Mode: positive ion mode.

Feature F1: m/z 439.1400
strong (>30%): 277.0881 [C9H18NaO8+]
medium (5-30%): 278.0887 439.1425 [precursor]
Annotation: Ion C15H28NaO13+, likely [M+Na]+ of C15H28O13; structure open. Class: Glycerolipids. (p = 0.86). tR 1.4 min.

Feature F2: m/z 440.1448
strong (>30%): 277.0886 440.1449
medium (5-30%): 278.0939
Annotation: Ion C15H28NaO13+, likely [M+Na]+ of C15H28O13; structure open. Class: Glycerolipids. What was isolated is the M+1 isotope of that ion. (p = 0.77). tR 1.5 min.

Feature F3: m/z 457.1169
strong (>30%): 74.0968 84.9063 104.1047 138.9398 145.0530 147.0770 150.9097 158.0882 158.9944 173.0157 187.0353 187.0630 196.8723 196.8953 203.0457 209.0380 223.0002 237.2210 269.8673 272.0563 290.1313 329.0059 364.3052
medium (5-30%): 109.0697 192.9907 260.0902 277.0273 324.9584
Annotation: By mass alone: 74.0968 C4H12N+. No formula scored well. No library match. tR 1.5 min.

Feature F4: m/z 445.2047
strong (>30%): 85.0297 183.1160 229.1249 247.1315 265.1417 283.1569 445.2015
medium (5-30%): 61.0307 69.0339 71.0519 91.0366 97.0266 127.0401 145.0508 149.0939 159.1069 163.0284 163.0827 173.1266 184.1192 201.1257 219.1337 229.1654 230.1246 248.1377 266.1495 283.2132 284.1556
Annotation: Ion C21H33O10+, likely [M+H]+ of C21H32O10; structure open. tR 2.1 min.

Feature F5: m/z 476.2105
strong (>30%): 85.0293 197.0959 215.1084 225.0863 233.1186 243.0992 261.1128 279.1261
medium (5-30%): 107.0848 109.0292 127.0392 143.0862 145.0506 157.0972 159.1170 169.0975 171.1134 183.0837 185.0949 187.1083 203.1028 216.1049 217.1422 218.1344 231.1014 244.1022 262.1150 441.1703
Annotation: Composition C21H34NO11+; not identified further. tR 2.1 min.

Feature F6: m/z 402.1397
strong (>30%): 190.0250 [C10H6O4+•] 223.0588 [C11H11O5+]
medium (5-30%): 107.0490 [C7H7O+] 135.0435 [C8H7O2+] 162.0310 [C9H6O3+•] 163.0367 179.0329 [C9H7O4+] 191.0290 207.0276 [C10H7O5+] 208.0365 [C10H8O5+•] 224.0630
Annotation: [M+NH4]+ of C17H20O10; probably COc1cc2ccc(=O)oc2c(OC2OC(CO)C(O)C(O)C2O)c1OC or a near isomer. Class: Coumarins and derivatives. (p = 0.90). tR 2.6 min.
Chance of each structure for C17H20O10 [M+NH4]+: Calycanthoside, COc1cc2ccc(=O)oc2c(OC)c1OC1OC(CO)C(O)C(O)C1O 30%; COc1cc2ccc(=O)oc2c(OC2OC(CO)C(O)C(O)C2O)c1OC 11%; not listed 59%

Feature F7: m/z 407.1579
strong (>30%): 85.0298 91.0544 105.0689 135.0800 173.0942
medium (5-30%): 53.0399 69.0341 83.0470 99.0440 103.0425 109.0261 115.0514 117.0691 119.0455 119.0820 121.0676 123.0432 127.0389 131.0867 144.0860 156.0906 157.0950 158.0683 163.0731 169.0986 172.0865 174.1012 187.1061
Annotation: By mass alone: 127.0389 C6H7O3+, 117.0691 C9H9+, 105.0689 C8H9+, 91.0544 C7H7+, 69.0341 C4H5O+. Possible markers: 91.0544 (benzyl or tropylium). No formula scored well. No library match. tR 2.7 min.

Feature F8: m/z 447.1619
strong (>30%): 85.0282 [C4H5O2+] 129.0550 [C6H9O3+] 177.0545 [C10H9O3+] 224.0652 385.1577 [C20H26NaO6+ (loss of CH2O3)] 447.1615 [precursor]
medium (5-30%): 57.0326 [C3H5O+] 59.0116 [C2H3O2+] 97.0747 104.1068 105.0684 [C8H9+] 123.0784 [C6H12NaO+] 133.0956 141.0572 160.1074 183.1005 [C10H15O3+] 188.0806 [C10H13NaO2+•] 189.0869 [C10H14NaO2+] 214.0860 215.0937 223.0405 [C5H12NaO8+] 223.0996 225.1018 247.1193 249.1074 [C12H18NaO4+] 267.1221 [C14H19O5+] 328.0601 387.1497
Annotation: [M+Na]+ of C21H28O9; a weak lead is CC(C=CC1(O)C(C)=CC(=O)CC1(C)COC(=O)CC(C)(O)CC(=O)O)=CC(=O)O or something close to it. Class: Prenol lipids. Another ion of the same compound would help confirm this. (p = 0.51). tR 2.8 min.

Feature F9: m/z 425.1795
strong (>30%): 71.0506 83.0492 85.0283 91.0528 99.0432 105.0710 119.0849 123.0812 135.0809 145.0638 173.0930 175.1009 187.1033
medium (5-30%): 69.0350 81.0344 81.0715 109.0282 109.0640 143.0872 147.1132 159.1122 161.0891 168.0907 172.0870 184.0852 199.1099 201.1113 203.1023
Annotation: By mass alone: 135.0809 C9H11O+, 119.0849 C9H11+, 85.0283 C4H5O2+. No formula scored well. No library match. tR 2.9 min.

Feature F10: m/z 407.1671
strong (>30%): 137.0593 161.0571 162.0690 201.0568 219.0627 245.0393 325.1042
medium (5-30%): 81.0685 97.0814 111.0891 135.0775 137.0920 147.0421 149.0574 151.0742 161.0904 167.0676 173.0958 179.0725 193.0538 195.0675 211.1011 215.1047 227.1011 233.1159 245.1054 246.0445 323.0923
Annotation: Tentative composition C21H27O8+. This scan alone may not settle the call. Much of the strong signal is not assigned to this ion. tR 2.9 min.

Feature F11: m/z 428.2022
strong (>30%): 60.0810 [C3H10N+] 86.0968 [C5H12N+] 104.1070 [C5H14NO+] 125.0001 [C2H6O4P+] 184.0730 [C5H15NO4P+]
medium (5-30%): 55.0544 [C4H7+] 71.0723 83.0847 [C6H11+] 85.0263 87.1000 97.1023 98.9841 [H4O4P+] 105.1096 166.0630 169.0974 [C6H18O3P+] 185.0875
weak (<5%): 59.0610 67.0558 125.0921 135.0782 187.1067
Annotation: Probably LPC 9:1;O2, C17H34NO9P, as [M+H]+. (p = 0.74). tR 3.3 min.

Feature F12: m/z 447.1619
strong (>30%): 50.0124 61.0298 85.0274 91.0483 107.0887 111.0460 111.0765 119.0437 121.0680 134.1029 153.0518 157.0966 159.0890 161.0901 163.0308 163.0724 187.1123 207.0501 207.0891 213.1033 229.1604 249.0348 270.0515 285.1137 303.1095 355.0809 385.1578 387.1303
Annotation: Composition C21H28NaO9+; not identified further. This scan alone may not settle the call. tR 3.4 min.

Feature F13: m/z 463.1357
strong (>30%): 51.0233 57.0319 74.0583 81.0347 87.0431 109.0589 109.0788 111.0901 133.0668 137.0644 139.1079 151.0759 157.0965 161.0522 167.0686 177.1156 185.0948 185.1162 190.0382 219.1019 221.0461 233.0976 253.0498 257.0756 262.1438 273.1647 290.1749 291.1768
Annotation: Tentative composition C21H28KO9+. Another ion of the same compound would help confirm this. Much of the strong signal is not assigned to this ion. tR 3.5 min.

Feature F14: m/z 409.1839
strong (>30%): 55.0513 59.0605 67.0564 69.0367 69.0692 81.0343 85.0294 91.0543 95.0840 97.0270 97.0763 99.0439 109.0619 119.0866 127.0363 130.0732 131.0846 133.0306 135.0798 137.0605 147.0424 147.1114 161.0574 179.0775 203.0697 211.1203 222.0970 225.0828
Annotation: Tentative composition C21H29O8+. Much of the strong signal is not assigned to this ion. tR 3.8 min.

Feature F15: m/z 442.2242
strong (>30%): 55.0551 [C4H7+] 97.1010 [C7H13+] 125.0953 [C8H13O+] 227.1264 [C12H19O4+]
medium (5-30%): 55.0192 57.0331 [C3H5O+] 61.0293 [C2H5O2+] 67.0554 69.0348 79.0538 [C6H7+] 81.0709 83.0509 83.0863 [C6H11+] 84.0862 85.0283 [C4H5O2+] 93.0704 [C7H9+] 97.0615 107.0454 107.0831 117.0667 126.0955 131.0803 135.0822 143.0998 145.0984 153.0914 [C9H13O2+] 171.1013 [C9H15O3+] 175.0719
Annotation: A weak lead: MGMG 9:1;O2, C18H32O11, [M+NH4]+. This scan alone may not settle the call. (p = 0.72). tR 4.0 min.

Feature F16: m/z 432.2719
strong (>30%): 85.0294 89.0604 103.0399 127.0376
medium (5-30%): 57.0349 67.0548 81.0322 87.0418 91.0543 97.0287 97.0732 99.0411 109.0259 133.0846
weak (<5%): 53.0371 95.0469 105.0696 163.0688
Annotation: By mass alone: 97.0287 C5H5O2+, 91.0543 C7H7+, 89.0604 C4H9O2+, 67.0548 C5H7+. Possible markers: 91.0543 (benzyl or tropylium), 89.0604 (polyethylene glycol unit). No formula scored well. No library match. tR 4.1 min.

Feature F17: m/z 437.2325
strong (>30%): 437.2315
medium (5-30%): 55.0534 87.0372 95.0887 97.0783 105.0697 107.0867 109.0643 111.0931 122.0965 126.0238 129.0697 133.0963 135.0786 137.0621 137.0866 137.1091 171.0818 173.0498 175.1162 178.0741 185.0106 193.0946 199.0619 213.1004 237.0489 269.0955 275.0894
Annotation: Composition C18H38NaO10+; not identified further. Another ion of the same compound would help confirm this. tR 4.1 min.

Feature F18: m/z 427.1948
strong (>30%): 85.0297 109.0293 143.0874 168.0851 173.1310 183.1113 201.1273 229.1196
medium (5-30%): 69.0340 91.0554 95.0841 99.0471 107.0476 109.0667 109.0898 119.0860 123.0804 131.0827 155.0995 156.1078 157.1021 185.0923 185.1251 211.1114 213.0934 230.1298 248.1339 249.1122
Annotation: Ion C21H31O9+, likely [M+H]+ of C21H30O9; structure open. Much of the strong signal is not assigned to this ion. tR 4.3 min.

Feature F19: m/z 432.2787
strong (>30%): 89.0596 [C4H9O2+]
medium (5-30%): 71.0496 [C4H7O+] 85.0294 87.0442 [C4H7O2+] 133.0853 [C6H13O3+]
Annotation: Tentative composition C18H42NO10+. (p = 0.54). tR 4.4 min.

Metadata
Sample origin: Sarcandra hainanensis
Mass spectrometer: 6520B Q-TOF LC/MS
Study design: UPLC-MS/MS profiling of a Sarcandra hainanensis plant extract to discover lindenane sesquiterpenoids. Runs differ only by the precursor m/z range acquired; there is no comparison between experimental groups.
This injection: material: plant extract
Title: UPLC-MS/MS data of Sarcandra hainanensis extract
